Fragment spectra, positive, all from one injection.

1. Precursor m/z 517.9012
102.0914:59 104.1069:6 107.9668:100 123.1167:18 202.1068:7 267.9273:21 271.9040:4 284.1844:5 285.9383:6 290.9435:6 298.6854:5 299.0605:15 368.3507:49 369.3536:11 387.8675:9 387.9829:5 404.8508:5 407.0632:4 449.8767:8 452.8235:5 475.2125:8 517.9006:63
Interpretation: Low-mass fragments fit 123.1167 C9H15+, 104.1069 C5H14NO+. Retention time: 838 s.

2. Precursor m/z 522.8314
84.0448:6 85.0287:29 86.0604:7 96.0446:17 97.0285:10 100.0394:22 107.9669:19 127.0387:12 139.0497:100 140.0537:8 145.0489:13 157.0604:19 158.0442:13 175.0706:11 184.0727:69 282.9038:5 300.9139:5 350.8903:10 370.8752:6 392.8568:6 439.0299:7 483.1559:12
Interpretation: Low-mass fragments fit 100.0394 C4H6NO2+, 97.0285 C5H5O2+, 96.0446 C5H6NO+, 86.0604 C4H8NO+, 85.0287 C4H5O2+, 84.0448 C4H6NO+. Retention time: 832 s.

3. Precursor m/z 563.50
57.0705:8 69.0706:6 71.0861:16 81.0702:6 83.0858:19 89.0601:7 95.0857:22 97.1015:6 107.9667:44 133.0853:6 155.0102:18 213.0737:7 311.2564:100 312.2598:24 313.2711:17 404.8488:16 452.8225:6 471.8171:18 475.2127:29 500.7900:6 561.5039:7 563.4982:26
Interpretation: Low-mass fragments fit 97.1015 C7H13+, 95.0857 C7H11+, 89.0601 C4H9O2+, 83.0858 C6H11+, 81.0702 C6H9+, 71.0861 C5H11+, 69.0706 C5H9+, 57.0705 C4H9+. Retention time: 833 s.

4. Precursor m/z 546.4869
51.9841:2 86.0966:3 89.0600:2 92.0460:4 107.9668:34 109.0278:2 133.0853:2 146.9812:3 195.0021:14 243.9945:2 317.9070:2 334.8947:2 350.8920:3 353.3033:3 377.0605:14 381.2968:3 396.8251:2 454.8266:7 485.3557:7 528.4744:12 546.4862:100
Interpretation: Low-mass fragments fit 89.0600 C4H9O2+, 86.0966 C5H12N+. Retention time: 832 s.

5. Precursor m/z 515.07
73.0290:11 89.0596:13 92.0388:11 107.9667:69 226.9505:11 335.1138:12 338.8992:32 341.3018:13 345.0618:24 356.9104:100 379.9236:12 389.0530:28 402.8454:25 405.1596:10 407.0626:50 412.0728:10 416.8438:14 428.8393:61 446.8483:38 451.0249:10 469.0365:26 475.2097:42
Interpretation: Likely inorganic or metal-containing ion. This scan alone may not settle the call. Estimated probability 0.78. Retention time: 831 s.

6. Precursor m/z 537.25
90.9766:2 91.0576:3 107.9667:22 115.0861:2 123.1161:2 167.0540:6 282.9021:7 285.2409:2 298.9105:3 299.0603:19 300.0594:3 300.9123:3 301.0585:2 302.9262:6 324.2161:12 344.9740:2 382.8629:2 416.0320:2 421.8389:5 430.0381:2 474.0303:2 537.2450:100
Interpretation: No confident match or formula. Retention time: 833 s.

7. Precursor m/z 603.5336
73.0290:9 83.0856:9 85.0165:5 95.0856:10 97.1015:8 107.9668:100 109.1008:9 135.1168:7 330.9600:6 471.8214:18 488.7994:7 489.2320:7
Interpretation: Low-mass fragments fit 135.1168 C10H15+, 109.1008 C8H13+, 97.1015 C7H13+, 95.0856 C7H11+, 83.0856 C6H11+, 73.0290 C3H5O2+. Retention time: 830 s.

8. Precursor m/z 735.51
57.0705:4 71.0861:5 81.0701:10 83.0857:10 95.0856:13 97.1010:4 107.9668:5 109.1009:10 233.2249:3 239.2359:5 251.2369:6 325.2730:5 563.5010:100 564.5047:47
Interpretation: Low-mass fragments fit 109.1009 C8H13+, 95.0856 C7H11+, 83.0857 C6H11+, 81.0701 C6H9+. Retention time: 835 s.

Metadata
Species: Nostoc punctiforme
MS platform: Q Exactive
Preparation in this study: Colonies and surrounding agar extracted; analysed by UPLC-MS on a Q Exactive.
Run details: genotype: wild type; extract: colony and surrounding agar; strain: ATCC 29133 (PCC 73102)
Title: Nostoc punctiforme ATCC 29133
MassIVE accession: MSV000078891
